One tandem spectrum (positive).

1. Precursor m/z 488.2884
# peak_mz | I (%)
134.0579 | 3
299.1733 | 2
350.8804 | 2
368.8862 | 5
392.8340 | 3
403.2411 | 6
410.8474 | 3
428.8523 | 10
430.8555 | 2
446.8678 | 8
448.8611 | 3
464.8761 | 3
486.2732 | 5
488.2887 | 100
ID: Tentative composition C28H39N3NaO3+. A better scan would help confirm this. RT = 5.0 min

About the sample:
Source: Mus musculus
Mass spectrometer: impact
Preparation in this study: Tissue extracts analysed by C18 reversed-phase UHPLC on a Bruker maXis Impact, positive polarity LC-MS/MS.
Treatment: GBS colonization
Method: C18 RP-UHPLC positive maXis Impact
Material: vagina
MassIVE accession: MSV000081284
